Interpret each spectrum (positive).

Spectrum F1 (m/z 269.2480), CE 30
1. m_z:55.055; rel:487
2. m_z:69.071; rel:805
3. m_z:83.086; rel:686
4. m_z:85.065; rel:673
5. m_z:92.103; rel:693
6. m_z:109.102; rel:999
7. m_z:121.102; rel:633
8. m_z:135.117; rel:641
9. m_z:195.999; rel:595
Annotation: Tentatively the lipid FA 17:1 (C17H32O2, [M+H]+). Estimated probability 0.66. The spectrum may be mixed. Elutes at 75 s.
Peak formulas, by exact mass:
  135.117 C10H15+
  121.102 C9H13+
  109.102 C8H13+
  85.065 C5H9O+
  83.086 C6H11+
  69.071 C5H9+
  55.055 C4H7+

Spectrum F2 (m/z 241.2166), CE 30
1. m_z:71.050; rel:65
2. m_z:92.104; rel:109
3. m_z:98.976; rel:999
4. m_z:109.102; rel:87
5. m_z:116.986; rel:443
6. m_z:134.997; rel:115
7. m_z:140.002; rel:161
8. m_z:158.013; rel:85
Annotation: Small ions: 109.102 C8H13+, 71.050 C4H7O+. The spectrum may be mixed. Elutes at 75 s.

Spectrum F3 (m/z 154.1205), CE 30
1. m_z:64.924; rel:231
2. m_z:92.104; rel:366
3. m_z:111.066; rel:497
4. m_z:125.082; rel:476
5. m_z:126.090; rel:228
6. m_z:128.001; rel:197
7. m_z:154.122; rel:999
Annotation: Ion formula probably C7H17NNaO+. A better scan would help confirm this. Estimated probability 0.71. Elutes at 76 s.
Structure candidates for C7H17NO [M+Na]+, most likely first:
  N,N-diethylpropan-2-amine oxide, CC[N+]([O-])(CC)C(C)C: 0.18
  N,N-diethylpropan-1-amine oxide, CCC[N+]([O-])(CC)CC (in silico): 0.05
  none of these: 0.77
Peak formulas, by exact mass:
  154.122 C7H17NNaO+ (precursor)
  126.090 C5H13NNaO+

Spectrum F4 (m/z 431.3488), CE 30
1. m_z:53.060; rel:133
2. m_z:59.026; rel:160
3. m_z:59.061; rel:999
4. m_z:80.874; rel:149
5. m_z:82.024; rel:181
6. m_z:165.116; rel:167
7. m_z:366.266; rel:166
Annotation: Small ions: 59.061 C2H7N2+. Candidate ion formulas, none certain: C23H47N2O5+, score 0.18. Elutes at 76 s.

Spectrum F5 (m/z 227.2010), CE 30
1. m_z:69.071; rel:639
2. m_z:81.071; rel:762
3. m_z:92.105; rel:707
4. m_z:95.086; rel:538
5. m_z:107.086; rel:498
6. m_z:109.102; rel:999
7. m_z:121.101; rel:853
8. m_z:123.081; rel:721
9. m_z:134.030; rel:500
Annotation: Ion C14H27O2+, likely [M+H]+ of C14H26O2; structure open. Estimated probability 0.86. The spectrum may be mixed. Elutes at 76 s.
Peak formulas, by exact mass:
  123.081 C8H11O+
  121.101 C9H13+
  109.102 C8H13+
  107.086 C8H11+
  95.086 C7H11+
  81.071 C6H9+
  69.071 C5H9+

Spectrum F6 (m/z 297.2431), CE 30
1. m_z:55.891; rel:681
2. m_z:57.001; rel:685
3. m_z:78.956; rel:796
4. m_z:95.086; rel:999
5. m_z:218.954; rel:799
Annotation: Ion formula probably C18H33O3+. Much of the strong signal is not assigned to this ion. The spectrum may be mixed. Elutes at 76 s.

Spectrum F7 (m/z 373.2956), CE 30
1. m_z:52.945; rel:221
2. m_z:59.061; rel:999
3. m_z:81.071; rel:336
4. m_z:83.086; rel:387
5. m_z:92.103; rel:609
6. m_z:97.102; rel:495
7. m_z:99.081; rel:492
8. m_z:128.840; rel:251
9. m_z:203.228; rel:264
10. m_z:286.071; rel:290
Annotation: Ion formula C21H41O5+; adduct and structure open. A better scan would help confirm this. Much of the strong signal is not assigned to this ion. The spectrum may be mixed. Elutes at 77 s.

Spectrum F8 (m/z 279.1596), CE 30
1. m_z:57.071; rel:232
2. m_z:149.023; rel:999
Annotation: [M+H]+ of C16H22O4; best candidate, uncertain: MEHP, CCCCC(CC)COC(=O)c1ccccc1C(=O)O. Likely class: Benzene and substituted derivatives. Estimated probability 0.54. Elutes at 77 s.
Structure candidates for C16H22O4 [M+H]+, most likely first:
  MEHP, CCCCC(CC)COC(=O)c1ccccc1C(=O)O: 0.54
  Dibutyl phthalate, CCCCOC(=O)c1ccccc1C(=O)OCCCC: 0.08
  Octyl hydrogen phthalate, CCCCCCCCOC(=O)c1ccccc1C(=O)O: 0.06
  Diisobutyl phthalate, CC(C)COC(=O)c1ccccc1C(=O)OCC(C)C: 0.04
  none of these: 0.28
Peak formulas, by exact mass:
  149.023 C8H5O3+
  57.071 C4H9+

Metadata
Sample origin: Homo sapiens
MS platform: Thermo Q Exactive Orbitrap
Material: melanoma cells
Method: positive ion mode, C18 reversed phase
Strain: A375
Extract: methanol
This injection: chromatography: Reversed phase; Phenomenex Kinetex C18 (30 x 2.1mm,1.7 um)
Dataset: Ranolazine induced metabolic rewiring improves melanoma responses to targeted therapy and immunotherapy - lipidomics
